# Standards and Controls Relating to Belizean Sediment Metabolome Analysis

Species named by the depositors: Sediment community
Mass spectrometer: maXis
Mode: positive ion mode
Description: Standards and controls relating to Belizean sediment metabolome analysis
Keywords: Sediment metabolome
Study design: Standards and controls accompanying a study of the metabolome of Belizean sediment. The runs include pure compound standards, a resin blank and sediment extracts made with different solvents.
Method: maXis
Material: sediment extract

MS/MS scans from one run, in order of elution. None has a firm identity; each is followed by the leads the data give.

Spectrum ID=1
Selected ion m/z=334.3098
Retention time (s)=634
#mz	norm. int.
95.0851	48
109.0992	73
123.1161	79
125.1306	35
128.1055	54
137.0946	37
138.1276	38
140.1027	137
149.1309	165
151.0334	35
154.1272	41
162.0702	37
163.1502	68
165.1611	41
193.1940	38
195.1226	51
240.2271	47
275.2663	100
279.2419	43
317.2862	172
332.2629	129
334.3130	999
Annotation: By mass alone: 149.1309 C11H17+, 123.1161 C9H15+, 95.0851 C7H11+.

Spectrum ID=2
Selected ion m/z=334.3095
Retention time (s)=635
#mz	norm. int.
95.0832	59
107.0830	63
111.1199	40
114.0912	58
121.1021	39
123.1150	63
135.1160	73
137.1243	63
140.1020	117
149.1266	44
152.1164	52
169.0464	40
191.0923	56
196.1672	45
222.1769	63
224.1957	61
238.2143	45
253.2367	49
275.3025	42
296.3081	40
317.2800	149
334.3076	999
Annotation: Ion formula C22H40NO+; adduct and structure open.

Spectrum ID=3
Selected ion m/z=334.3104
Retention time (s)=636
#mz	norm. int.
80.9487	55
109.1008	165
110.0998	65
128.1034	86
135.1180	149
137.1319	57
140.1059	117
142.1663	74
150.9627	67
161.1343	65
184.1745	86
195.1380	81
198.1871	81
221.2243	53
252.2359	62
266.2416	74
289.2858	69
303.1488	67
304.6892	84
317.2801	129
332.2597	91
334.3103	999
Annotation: By mass alone: 140.1059 C8H14NO+, 137.1319 C10H17+, 109.1008 C8H13+.

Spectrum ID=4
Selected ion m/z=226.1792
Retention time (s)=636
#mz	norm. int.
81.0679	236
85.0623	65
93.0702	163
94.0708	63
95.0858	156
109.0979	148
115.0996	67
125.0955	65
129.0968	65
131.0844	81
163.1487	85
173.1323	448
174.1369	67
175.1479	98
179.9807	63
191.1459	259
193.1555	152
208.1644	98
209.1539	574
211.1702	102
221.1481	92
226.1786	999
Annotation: Ion formula C13H24NO2+; adduct and structure open.

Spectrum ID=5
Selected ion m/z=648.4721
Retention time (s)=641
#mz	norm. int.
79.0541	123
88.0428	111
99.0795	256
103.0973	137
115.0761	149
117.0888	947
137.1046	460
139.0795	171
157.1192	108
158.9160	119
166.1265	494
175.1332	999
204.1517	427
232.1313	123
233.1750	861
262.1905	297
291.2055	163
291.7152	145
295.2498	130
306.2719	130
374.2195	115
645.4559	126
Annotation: By mass alone: 103.0973 C3H11N4+, 99.0795 C6H11O+, 79.0541 C6H7+.

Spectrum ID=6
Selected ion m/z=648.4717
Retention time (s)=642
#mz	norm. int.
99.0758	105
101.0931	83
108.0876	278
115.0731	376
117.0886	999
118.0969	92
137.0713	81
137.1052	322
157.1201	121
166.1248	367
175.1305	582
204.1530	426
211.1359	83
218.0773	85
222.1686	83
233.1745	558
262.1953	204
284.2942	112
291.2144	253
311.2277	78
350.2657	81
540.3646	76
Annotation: By mass alone: 118.0969 C4H12N3O+.

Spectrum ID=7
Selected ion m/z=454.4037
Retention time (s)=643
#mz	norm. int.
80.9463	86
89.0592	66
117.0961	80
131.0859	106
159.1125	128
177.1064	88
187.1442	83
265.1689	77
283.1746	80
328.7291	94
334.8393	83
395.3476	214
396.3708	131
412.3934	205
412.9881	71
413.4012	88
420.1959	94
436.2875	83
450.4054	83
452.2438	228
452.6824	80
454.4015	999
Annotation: Ion formula probably C31H52NO+. This ion alone may not settle the call.

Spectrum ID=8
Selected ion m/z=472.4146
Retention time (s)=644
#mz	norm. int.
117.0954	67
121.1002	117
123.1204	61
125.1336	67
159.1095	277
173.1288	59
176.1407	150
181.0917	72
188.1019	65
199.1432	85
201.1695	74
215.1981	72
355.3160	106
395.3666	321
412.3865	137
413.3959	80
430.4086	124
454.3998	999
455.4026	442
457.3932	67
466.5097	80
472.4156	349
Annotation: Ion formula probably C31H54NO2+.

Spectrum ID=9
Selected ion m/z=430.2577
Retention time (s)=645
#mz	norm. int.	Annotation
111.1146	36
161.0385	26
203.0616	24
204.0612	63
216.0607	65
216.1288	25
229.0626	53	C17H9O+
244.1015	32
272.1227	31
286.1417	36	C17H20NO3+
328.1868	37
331.3179	26
370.2354	351	C23H32NO3+ loss of C2H4O2
371.2422	68
378.9700	24
380.2202	311	C24H30NO3+ loss of CH6O2
381.2178	48
381.2460	24
398.2311	719	C24H32NO4+ loss of CH4O
399.2368	148
428.4442	30
430.2578	999	precursor
Annotation: Ion formula probably C25H36NO5+.

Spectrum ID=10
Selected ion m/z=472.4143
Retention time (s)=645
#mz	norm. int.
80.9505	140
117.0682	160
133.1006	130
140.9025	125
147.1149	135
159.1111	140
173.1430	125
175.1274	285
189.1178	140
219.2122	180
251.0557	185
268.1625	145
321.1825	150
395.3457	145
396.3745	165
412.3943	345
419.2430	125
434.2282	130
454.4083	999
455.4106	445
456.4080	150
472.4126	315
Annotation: Ion formula probably C31H54NO2+. A better scan would help confirm this.

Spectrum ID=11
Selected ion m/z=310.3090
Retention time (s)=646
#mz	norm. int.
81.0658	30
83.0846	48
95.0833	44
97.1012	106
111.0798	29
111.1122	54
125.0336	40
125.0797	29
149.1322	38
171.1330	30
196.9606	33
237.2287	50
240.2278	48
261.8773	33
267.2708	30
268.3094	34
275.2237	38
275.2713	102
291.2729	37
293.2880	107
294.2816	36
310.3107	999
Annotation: Neutral losses: H2O + NH3 to 275.2713. By mass alone: 111.0798 C7H11O+, 97.1012 C7H13+, 83.0846 C6H11+.

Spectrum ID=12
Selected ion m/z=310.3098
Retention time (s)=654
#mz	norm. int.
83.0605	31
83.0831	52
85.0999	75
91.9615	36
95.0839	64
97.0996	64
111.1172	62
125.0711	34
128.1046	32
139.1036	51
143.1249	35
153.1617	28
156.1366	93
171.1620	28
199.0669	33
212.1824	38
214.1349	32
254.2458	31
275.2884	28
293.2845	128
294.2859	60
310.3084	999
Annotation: Ion formula probably C20H40NO+.

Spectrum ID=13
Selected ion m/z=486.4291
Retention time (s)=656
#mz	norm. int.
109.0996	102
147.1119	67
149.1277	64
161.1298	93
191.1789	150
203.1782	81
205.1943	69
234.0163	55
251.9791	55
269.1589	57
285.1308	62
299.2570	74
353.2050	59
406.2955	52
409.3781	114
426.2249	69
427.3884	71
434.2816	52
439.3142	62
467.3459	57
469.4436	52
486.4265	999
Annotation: Ion formula probably C32H56NO2+.

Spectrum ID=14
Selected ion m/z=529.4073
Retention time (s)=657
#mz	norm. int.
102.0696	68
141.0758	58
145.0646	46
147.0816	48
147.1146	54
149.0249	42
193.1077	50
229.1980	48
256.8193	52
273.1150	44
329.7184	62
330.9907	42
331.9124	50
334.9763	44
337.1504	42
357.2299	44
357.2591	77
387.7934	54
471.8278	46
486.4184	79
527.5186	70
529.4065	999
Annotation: Ion formula probably C28H58NaO7+. This ion alone may not settle the call.

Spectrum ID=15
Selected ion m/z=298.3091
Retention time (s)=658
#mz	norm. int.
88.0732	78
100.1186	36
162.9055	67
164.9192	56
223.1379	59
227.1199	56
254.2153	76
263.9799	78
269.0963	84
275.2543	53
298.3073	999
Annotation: Ion formula probably C19H40NO+.
